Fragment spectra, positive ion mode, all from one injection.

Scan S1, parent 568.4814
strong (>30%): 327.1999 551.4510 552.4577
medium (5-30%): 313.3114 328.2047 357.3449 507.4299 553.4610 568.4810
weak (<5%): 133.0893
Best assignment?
Tentatively CCCCCCCCCCCCCCCCOCCOCCOCCOCCOCCOCCOCCO or a related isomer (C30H62O8, [M+NH4]+). Class: Organooxygen compounds. (p = 0.51). Retention 33.0 min.
Candidates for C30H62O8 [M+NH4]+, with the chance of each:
  CCCCCCCCCCCCCCCCOCCOCCOCCOCCOCCOCCOCCO 51%
  CCCCCCCCC(CCCCCC)COCCOCCOCCOCCOCCOCCOCCO 4%
  not listed 45%
Peak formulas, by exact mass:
  568.4810 = precursor
  551.4510 = C30H63O8+ loss of NH3
  327.1999 = C14H31O8+

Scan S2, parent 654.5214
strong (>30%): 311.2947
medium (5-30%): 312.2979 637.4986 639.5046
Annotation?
Ion formula probably C34H72NO10+. This scan alone may not settle the call. (p = 0.64). Retention 33.4 min.
Candidates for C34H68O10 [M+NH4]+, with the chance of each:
  CCCCCCCCCCCCCCCCCC(=O)OCCOCCOCCOCCOCCOCCOCCOCCO 26%
  not listed 74%
Peak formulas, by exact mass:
  311.2947 = C20H39O2+

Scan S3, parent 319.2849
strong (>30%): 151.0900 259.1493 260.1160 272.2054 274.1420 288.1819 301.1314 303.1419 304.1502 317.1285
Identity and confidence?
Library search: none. No confident formula. Retention 27.5 min.

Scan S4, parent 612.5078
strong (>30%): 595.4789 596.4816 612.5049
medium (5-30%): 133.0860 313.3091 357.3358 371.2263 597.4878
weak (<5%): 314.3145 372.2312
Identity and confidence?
Tentatively CCCCCCCCCCCCCCCCOCCOCCOCCOCCOCCOCCOCCOCCO or a related isomer (C32H66O9, [M+NH4]+). Class: Organooxygen compounds. (p = 0.58). Retention 33.0 min.
Candidates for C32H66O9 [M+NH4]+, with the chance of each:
  CCCCCCCCCCCCCCCCOCCOCCOCCOCCOCCOCCOCCOCCO 58%
  not listed 42%
Peak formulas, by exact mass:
  612.5049 = precursor
  595.4789 = C32H67O9+ loss of NH3
  371.2263 = C16H35O9+
  313.3091 = C20H41O2+

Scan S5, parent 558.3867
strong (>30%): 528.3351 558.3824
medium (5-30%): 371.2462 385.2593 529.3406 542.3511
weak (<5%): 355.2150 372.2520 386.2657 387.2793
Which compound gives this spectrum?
Ion formula probably C39H48N3+. (p = 0.65). Retention 30.1 min.
Peak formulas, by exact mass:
  558.3824 = precursor
  542.3511 = C38H44N3+ loss of CH4
  528.3351 = C37H42N3+ loss of C2H6
  387.2793 = C27H35N2+ loss of C12H13N
  371.2462 = C26H31N2+ loss of C13H17N
  355.2150 = C25H27N2+

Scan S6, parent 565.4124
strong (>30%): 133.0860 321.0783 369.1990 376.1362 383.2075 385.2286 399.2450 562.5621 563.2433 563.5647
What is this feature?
Ion formula probably C33H57O7+. Retention 29.0 min.

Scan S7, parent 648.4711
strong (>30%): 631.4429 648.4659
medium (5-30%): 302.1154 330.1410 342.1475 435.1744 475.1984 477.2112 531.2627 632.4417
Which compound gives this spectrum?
Ion formula probably C34H66NO10+. This scan alone may not settle the call. Retention 26.5 min.

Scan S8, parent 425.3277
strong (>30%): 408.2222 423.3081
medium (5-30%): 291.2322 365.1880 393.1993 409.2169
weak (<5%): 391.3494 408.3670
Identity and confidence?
Ion formula probably C25H45O5+. Retention 28.7 min.

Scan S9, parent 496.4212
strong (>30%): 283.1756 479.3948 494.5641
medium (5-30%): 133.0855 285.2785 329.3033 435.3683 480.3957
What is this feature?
Ion C26H58NO7+, likely [M+NH4]+ of C26H54O7; structure open. Class: Organooxygen compounds. (p = 0.74). Retention 30.5 min.
Candidates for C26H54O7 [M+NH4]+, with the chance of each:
  3,6,9,12,15,18-Hexaoxadotriacontan-1-ol, CCCCCCCCCCCCCCOCCOCCOCCOCCOCCOCCO 48%
  not listed 52%
Peak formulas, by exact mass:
  479.3948 = C26H55O7+ loss of NH3
  435.3683 = C24H51O6+ loss of C2H7NO
  283.1756 = C12H27O7+

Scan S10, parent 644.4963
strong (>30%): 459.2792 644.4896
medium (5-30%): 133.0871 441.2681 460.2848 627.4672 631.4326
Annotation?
Ion formula probably C32H70NO11+. This spectrum alone may not be enough to confirm it. (p = 0.59). Retention 26.3 min.
Candidates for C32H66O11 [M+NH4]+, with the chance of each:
  CCCCCCCCCCCCOCCOCCOCCOCCOCCOCCOCCOCCOCCOCCO 19%
  not listed 81%
Peak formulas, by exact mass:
  644.4896 = precursor
  627.4672 = C32H67O11+ loss of NH3
  459.2792 = C20H43O11+ loss of C12H27N

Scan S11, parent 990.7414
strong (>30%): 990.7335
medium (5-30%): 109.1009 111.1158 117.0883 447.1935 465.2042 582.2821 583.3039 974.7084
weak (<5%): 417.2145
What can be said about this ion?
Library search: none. No confident formula. By mass alone: 111.1158 C8H15+, 109.1009 C8H13+. Retention 32.6 min.

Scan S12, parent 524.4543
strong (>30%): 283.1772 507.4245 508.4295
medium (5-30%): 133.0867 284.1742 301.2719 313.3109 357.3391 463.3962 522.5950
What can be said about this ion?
Tentatively CCCCCCCCCCCCCCCCOCCOCCOCCOCCOCCOCCO or a related isomer (C28H58O7, [M+NH4]+). Retention 33.1 min.

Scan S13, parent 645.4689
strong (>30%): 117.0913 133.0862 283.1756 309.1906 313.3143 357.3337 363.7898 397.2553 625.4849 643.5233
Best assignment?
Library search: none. No confident formula. By mass alone: 133.0862 C6H13O3+, 117.0913 C6H13O2+. Often a marker: 133.0862 (polyethylene glycol unit); isomers are possible. Retention 31.7 min.

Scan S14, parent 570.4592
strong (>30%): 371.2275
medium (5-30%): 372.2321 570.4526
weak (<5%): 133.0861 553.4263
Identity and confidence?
Ion formula probably C29H64NO9+. (p = 0.65). Retention 28.3 min.
Candidates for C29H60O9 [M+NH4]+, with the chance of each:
  CCCCCCCCCCCC(C)OCCOCCOCCOCCOCCOCCOCCOCCO 26%
  CCCCCCCCCCC(CC)OCCOCCOCCOCCOCCOCCOCCOCCO (in silico) 3%
  not listed 71%
Peak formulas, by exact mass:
  570.4526 = precursor
  553.4263 = C29H61O9+ loss of NH3
  371.2275 = C16H35O9+ loss of C13H29N
  133.0861 = C6H13O3+

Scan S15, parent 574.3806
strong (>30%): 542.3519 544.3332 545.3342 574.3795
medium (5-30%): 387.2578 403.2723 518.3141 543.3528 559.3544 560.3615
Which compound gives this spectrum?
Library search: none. No confident formula. Mass differences fit CH4O to 542.3519, C4H8 to 518.3141. Retention 30.2 min.

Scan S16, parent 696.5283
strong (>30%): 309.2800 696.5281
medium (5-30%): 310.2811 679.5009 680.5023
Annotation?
Ion formula probably C36H74NO11+. This scan alone may not settle the call. Retention 31.4 min.

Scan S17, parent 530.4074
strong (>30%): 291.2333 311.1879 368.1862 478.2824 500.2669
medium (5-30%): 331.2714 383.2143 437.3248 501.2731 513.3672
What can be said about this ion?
Ion formula probably C29H56NO7+. This scan alone may not settle the call. Some main peaks are unassigned, so the spectrum may be mixed. Retention 27.9 min.

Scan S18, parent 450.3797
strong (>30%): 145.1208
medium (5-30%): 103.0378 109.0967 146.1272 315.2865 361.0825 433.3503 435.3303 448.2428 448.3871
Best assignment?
Ion formula probably C24H52NO6+. (p = 0.72). Retention 26.9 min.
Peak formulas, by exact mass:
  433.3503 = C24H49O6+ loss of NH3
  315.2865 = C19H39O3+ loss of C5H13NO3
  145.1208 = C8H17O2+
  103.0378 = C4H7O3+

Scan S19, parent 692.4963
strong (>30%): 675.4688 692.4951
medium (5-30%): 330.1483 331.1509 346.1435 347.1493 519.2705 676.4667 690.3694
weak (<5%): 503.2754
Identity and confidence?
Ion formula probably C36H70NO11+. This scan alone may not settle the call. Retention 26.5 min.

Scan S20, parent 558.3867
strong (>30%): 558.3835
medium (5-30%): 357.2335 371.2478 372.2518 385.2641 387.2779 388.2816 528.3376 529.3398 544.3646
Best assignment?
Ion formula probably C39H48N3+. (p = 0.65). Retention 30.1 min.
Peak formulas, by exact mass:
  558.3835 = precursor
  544.3646 = C38H46N3+ loss of CH2
  528.3376 = C37H42N3+ loss of C2H6
  387.2779 = C27H35N2+ loss of C12H13N
  385.2641 = C27H33N2+ loss of C12H15N
  371.2478 = C26H31N2+ loss of C13H17N

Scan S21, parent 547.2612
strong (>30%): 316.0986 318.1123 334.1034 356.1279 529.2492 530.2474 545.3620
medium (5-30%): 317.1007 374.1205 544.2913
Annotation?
Ion formula probably C35H35N2O4+. (p = 0.58). Retention 27.3 min.
Candidates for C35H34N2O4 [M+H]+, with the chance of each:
  Cc1ncccc1NC(=O)c1ccc2c(c1)C(=O)CC1CC(O)(c3ccccc3)C(C)(O)CC21Cc1ccccc1 38%
  not listed 62%
Peak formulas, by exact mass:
  529.2492 = C35H33N2O3+ loss of H2O
  356.1279 = C23H18NO3+ loss of C12H17NO
  318.1123 = C20H16NO3+
  316.0986 = C23H12N2+•

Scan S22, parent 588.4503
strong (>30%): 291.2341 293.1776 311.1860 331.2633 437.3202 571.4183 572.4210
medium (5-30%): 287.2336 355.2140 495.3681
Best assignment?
Ion formula probably C32H62NO8+. Retention 29.1 min.

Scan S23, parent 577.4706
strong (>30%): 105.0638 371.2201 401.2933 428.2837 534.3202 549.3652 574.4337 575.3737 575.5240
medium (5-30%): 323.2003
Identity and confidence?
The ion is C32H65O8+. This ion alone may not settle the call. Some main peaks are unassigned, so the spectrum may be mixed. Retention 31.8 min.

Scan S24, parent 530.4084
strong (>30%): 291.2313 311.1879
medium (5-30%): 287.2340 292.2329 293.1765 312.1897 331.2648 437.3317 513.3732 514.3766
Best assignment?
Ion formula probably C29H56NO7+. (p = 0.78). Retention 28.2 min.
Peak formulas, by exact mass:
  513.3732 = C29H53O7+ loss of NH3
  291.2313 = C19H31O2+
  287.2340 = C20H31O+

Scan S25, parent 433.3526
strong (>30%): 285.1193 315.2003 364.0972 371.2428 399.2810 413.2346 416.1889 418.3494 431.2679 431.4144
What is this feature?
Ion formula probably C24H49O6+. This ion alone may not settle the call. Retention 27.0 min.

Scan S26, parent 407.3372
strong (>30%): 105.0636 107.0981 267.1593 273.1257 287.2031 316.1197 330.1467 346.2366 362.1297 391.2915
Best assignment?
Ion formula probably C22H47O6+. This ion alone may not settle the call. Some main peaks are unassigned, so the spectrum may be mixed. Retention 27.4 min.

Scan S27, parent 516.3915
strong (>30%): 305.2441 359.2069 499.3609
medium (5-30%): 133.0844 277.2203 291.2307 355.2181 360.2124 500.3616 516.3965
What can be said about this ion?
Ion C28H54NO7+, likely [M+NH4]+ of C28H50O7; structure open. This scan alone may not settle the call. (p = 0.75). Retention 26.8 min.
Candidates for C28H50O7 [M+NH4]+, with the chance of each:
  CCCCCCCCCCc1ccc(OCCOCCOCCOCCOCCOCCO)cc1 13%
  not listed 87%
Peak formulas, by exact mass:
  499.3609 = C28H51O7+ loss of NH3
  359.2069 = C18H31O7+ loss of C10H23N

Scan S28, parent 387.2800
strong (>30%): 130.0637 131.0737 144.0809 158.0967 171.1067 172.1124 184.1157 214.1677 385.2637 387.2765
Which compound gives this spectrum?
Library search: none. No confident formula. By mass alone: 172.1124 C12H14N+, 158.0967 C11H12N+, 144.0809 C10H10N+, 130.0637 C9H8N+. Often a marker: 130.0637 (indole methylene); isomers are possible. Retention 30.9 min.

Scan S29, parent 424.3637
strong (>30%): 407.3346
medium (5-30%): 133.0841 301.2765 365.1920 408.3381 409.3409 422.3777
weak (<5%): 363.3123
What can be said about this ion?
Tentatively Laureth-5, CCCCCCCCCCCCOCCOCCOCCOCCOCCO or a related isomer (C22H46O6, [M+NH4]+). Class: Organooxygen compounds. (p = 0.65). Retention 27.4 min.
Candidates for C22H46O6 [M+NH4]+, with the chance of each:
  Laureth-5, CCCCCCCCCCCCOCCOCCOCCOCCOCCO 65%
  CC(C)CCCCCCCCCOCCOCCOCCOCCOCCO 4%
  CCCCCC(C)CCCCCOCCOCCOCCOCCOCCO 3%
  CCCCCCC(C)CCCCOCCOCCOCCOCCOCCO 3%
  not listed 25%
Peak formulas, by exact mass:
  407.3346 = C22H47O6+ loss of NH3

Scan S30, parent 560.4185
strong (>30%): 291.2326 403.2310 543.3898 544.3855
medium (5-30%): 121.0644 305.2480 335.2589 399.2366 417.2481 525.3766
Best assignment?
Ion formula probably C30H58NO8+. This scan alone may not settle the call. (p = 0.68). Retention 26.8 min.
Peak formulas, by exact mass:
  543.3898 = C30H55O8+ loss of NH3
  525.3766 = C30H53O7+ loss of H2O + NH3
  417.2481 = C21H37O8+ loss of C9H21N
  403.2310 = C20H35O8+ loss of C10H23N
  305.2480 = C20H33O2+
  121.0644 = C8H9O+

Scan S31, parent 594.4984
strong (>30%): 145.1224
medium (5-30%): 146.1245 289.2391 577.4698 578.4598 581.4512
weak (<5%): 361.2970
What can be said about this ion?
Ion C32H68NO8+, likely [M+NH4]+ of C32H64O8; structure open. Class: Organooxygen compounds. (p = 0.90). Retention 31.8 min.
Candidates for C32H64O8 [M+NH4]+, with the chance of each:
  1,6,11,16,21,26,31,36-octaoxacyclotetracontane, C1CCOCCCCOCCCCOCCCCOCCCCOCCCCOCCCCOCCCCOC1 38%
  not listed 62%
Peak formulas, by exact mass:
  578.4598 = C31H64NO8+ loss of CH4
  289.2391 = C19H31NO+•
  145.1224 = C8H17O2+

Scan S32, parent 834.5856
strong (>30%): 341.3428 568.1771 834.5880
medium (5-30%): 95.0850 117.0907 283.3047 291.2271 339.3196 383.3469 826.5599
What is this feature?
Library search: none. No confident formula. By mass alone: 117.0907 C6H13O2+, 95.0850 C7H11+. Retention 31.4 min.

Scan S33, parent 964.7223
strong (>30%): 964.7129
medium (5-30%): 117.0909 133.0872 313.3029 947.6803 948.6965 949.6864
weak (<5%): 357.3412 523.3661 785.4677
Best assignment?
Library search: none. No confident formula. By mass alone: 117.0909 C6H13O2+. Retention 32.3 min.

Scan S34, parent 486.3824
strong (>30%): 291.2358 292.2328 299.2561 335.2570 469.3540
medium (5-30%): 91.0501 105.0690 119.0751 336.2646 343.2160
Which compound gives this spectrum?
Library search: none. No confident formula. Mass differences fit NH3 to 469.3540. By mass alone: 105.0690 C8H9+. Retention 28.4 min.

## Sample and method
Organism or sample type: Bacteria (unidentified marine isolate)
Instrument: micrOTOF-Q II
Sample: method: C18 reverse phase, ESI positive, micrOTOF-Q II; setting: cnidarian-associated; medium: A1 liquid medium; material: bacterial culture extract; insecticidal activity class: C; extract: ethyl acetate
Study: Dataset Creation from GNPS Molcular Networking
Tags: Marine, Bacteria
